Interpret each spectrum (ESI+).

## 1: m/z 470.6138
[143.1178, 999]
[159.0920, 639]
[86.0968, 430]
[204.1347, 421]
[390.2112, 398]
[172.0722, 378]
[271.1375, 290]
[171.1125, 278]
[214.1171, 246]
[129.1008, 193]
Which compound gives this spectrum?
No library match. No confident formula. Low-mass fragments fit 159.0920 C10H11N2+, 143.1178 C7H15N2O+, 86.0968 C5H12N+. It comes off at 216 s.

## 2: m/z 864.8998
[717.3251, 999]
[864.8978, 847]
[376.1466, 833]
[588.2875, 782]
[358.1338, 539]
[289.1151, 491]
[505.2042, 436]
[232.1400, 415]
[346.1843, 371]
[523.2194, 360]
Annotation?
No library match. No confident formula. It comes off at 214 s.

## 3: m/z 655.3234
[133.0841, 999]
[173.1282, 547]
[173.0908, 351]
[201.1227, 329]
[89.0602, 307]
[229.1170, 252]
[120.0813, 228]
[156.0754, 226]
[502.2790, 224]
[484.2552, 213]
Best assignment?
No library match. No confident formula. Low-mass fragments fit 120.0813 C8H10N+, 89.0602 C4H9O2+. It comes off at 215 s.

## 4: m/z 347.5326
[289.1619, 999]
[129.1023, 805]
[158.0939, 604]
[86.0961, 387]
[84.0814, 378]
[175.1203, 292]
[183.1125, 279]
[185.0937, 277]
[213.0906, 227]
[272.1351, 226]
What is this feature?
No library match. No confident formula. Low-mass fragments fit 129.1023 C6H13N2O+, 86.0961 C5H12N+, 84.0814 C5H10N+. It comes off at 154 s.

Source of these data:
Species: Acinonyx jubatus
Mass spectrometer: maXis
Preparation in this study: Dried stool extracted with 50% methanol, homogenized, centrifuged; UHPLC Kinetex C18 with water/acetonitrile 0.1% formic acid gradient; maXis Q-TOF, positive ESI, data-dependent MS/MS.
Sample: material: feces; health: healthy
Project: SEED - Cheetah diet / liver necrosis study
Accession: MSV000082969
